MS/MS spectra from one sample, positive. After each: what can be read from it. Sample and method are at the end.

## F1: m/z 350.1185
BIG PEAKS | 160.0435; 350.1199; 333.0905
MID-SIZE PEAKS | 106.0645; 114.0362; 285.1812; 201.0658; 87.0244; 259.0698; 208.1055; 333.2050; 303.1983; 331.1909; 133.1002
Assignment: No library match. Formula: undetermined. Neutral losses: NH3 to 333.0905. Small ions: 106.0645 C7H8N+. RT = 4.6 min

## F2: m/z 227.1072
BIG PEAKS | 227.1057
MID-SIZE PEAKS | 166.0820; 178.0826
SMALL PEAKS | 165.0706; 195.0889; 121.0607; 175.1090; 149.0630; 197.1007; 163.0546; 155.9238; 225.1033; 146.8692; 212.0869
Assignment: Tentative composition C15H15O2+. A better scan would help confirm this. RT = 4.8 min

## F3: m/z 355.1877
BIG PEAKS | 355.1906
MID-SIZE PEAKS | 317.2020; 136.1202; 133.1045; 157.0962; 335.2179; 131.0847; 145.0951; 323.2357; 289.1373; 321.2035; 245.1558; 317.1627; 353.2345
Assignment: Tentative composition C20H28NaO4+. Much of the strong signal is not assigned to this ion. RT = 5.0 min

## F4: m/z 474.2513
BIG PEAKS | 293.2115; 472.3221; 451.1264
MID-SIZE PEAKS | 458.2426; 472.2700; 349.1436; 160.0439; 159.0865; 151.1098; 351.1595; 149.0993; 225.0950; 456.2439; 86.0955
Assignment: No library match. Formula: undetermined. Small ions: 86.0955 C5H12N+. RT = 5.0 min

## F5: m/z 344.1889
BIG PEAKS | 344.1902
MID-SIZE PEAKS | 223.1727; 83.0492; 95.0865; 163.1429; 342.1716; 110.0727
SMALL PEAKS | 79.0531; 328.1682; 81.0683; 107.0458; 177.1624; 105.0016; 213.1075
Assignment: Tentative composition C17H30NO4S+. A better scan would help confirm this. RT = 5.2 min

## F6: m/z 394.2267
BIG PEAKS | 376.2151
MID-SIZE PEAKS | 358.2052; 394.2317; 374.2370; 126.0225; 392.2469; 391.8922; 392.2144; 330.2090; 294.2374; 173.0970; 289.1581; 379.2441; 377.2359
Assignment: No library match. Formula: undetermined. Neutral losses: H2O to 376.2151, 2 H2O to 358.2052, CH2O2 + H2O to 330.2090. RT = 5.3 min

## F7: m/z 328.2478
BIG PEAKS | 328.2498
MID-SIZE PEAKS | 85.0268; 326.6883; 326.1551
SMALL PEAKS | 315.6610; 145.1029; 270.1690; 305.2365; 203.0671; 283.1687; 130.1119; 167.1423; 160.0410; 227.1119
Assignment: Tentative composition C18H34NO4+. RT = 5.3 min

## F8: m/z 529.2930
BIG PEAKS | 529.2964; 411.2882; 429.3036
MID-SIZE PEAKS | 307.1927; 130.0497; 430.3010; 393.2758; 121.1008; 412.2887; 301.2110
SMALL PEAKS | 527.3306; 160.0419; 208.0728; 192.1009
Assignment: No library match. Candidate ion formulas, none certain: C26H45N2O7S+, score 0.15. Small ions: 130.0497 C5H8NO3+, 121.1008 C9H13+. RT = 5.3 min

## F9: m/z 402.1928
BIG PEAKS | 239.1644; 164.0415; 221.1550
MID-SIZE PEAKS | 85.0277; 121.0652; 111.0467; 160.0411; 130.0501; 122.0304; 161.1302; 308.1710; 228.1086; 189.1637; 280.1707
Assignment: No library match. Formula: undetermined. Small ions: 130.0501 C5H8NO3+, 121.0652 C8H9O+. RT = 5.4 min

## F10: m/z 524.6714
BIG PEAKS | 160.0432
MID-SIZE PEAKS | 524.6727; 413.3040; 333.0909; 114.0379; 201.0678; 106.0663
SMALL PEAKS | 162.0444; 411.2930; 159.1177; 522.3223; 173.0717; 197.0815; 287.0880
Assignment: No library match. Formula: undetermined. Small ions: 159.1177 C12H15+. RT = 5.6 min

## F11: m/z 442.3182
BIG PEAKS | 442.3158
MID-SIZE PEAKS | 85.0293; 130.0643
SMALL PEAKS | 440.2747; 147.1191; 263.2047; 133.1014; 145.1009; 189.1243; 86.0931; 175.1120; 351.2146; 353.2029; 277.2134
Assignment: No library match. Formula: undetermined. Small ions: 145.1009 C11H13+, 133.1014 C10H13+, 85.0293 C4H5O2+. RT = 5.6 min

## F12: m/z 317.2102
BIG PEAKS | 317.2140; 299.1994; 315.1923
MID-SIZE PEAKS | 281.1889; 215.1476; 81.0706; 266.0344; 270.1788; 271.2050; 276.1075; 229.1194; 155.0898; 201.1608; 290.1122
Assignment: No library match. Formula: undetermined. Neutral losses: H2O to 299.1994, 2 H2O to 281.1889, CH2O2 to 271.2050. Small ions: 81.0706 C6H9+. RT = 5.8 min

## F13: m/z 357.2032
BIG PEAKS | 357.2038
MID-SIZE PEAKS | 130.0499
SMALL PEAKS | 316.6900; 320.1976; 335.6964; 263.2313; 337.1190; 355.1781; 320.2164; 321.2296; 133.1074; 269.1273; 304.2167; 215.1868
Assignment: Composition C20H30NaO4+; not identified further. This ion alone may not settle the call. RT = 5.8 min

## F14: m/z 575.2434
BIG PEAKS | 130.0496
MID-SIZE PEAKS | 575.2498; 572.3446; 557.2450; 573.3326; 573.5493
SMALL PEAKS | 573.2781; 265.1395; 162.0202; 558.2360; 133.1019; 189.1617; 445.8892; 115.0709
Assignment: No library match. Formula: undetermined. Small ions: 133.1019 C10H13+, 130.0496 C5H8NO3+. RT = 5.8 min

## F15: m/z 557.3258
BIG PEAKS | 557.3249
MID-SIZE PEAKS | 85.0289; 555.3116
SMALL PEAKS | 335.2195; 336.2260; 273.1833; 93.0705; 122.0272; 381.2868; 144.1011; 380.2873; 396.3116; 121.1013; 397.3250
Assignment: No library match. Formula: undetermined. Small ions: 121.1013 C9H13+, 93.0705 C7H9+, 85.0289 C4H5O2+. RT = 6.1 min

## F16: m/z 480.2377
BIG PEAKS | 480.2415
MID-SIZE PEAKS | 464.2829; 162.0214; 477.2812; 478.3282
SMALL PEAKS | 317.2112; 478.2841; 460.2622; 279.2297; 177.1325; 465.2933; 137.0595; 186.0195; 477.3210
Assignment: Tentative composition C23H39NNaO6S+. This ion alone may not settle the call. RT = 6.2 min

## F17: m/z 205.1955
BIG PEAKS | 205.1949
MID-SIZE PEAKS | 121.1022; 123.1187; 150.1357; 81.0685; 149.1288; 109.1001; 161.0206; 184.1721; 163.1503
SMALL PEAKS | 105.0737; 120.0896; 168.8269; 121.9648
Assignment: Composition C15H25+; not identified further. RT = 6.3 min

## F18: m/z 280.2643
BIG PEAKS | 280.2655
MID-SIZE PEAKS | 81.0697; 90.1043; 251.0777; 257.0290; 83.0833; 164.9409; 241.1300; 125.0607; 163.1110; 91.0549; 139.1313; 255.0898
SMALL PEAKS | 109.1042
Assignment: Tentative composition C18H34NO+. RT = 6.3 min

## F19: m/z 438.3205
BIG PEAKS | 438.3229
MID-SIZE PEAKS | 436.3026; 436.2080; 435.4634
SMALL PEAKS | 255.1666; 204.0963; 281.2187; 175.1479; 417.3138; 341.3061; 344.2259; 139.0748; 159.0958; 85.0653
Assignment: Tentative composition C25H44NO5+. RT = 6.6 min

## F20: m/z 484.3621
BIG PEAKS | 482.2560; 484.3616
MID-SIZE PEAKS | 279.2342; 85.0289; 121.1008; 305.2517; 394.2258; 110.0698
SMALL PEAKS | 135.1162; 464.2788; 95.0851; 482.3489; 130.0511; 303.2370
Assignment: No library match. Formula: undetermined. Small ions: 135.1162 C10H15+, 121.1008 C9H13+, 95.0851 C7H11+, 85.0289 C4H5O2+. RT = 6.7 min

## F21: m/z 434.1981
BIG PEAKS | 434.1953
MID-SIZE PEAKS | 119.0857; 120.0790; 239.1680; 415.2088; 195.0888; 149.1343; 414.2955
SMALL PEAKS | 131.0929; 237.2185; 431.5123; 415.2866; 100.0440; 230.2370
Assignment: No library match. Formula: undetermined. Small ions: 119.0857 C9H11+. RT = 6.7 min

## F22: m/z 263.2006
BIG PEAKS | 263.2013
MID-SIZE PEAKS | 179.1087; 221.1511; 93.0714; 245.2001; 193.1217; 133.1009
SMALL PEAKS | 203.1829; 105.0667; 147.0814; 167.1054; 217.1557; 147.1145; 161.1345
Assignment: Composition C17H27O2+; not identified further. RT = 6.7 min

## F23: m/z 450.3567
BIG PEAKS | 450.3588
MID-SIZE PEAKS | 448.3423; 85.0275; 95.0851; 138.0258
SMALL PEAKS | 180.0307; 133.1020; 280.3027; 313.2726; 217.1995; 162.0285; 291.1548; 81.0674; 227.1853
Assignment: Tentative composition C27H48NO4+. RT = 8.0 min

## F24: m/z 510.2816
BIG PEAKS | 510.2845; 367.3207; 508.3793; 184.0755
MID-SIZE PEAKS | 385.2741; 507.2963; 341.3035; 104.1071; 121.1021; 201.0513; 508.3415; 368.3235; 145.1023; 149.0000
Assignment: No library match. Formula: undetermined. Small ions: 121.1021 C9H13+, 104.1071 C5H14NO+. RT = 8.3 min

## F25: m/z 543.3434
BIG PEAKS | 487.2797 [C20H44N2O9P+]
MID-SIZE PEAKS | 104.1063 [C5H14NO+]; 146.9826; 341.3069; 543.3464 [C24H52N2O9P+ precursor]; 488.2819
SMALL PEAKS | 86.0957 [C5H12N+]; 514.3165; 105.1106; 184.0779; 162.9472; 541.3450; 136.9312; 506.3617
Assignment: A weak lead: LPS 18:0, C24H48NO9P, [M+NH4]+. This ion alone may not settle the call. Estimated probability 0.68. RT = 8.4 min

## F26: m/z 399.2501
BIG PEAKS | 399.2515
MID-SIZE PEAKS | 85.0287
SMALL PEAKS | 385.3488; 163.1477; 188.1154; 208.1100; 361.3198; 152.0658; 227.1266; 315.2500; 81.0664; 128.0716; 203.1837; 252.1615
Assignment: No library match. Formula: undetermined. Small ions: 163.1477 C12H19+, 128.0716 C6H10NO2+, 85.0287 C4H5O2+. RT = 8.5 min

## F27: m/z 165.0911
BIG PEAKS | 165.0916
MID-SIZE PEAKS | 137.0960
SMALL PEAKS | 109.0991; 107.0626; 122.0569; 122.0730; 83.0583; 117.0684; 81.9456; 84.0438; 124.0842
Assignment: Tentative composition C10H13O2+. RT = 8.7 min

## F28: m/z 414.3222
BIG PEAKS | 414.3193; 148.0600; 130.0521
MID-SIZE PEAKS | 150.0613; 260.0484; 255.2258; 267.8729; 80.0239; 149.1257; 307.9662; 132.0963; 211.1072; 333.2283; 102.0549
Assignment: [M+H]+ of C23H43NO5; probably Glu-C18:0, CCCCCCCCCCCCCCCCCC(=O)NC(CCC(=O)O)C(=O)O or a near isomer. RT = 9.4 min

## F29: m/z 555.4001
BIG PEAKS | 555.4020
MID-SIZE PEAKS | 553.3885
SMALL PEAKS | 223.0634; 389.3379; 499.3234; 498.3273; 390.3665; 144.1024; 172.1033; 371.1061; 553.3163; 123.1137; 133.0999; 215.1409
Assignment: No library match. Formula: undetermined. Small ions: 144.1024 C7H14NO2+. RT = 10.7 min

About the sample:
Sample origin: Mus musculus
Instrument: maXis
Preparation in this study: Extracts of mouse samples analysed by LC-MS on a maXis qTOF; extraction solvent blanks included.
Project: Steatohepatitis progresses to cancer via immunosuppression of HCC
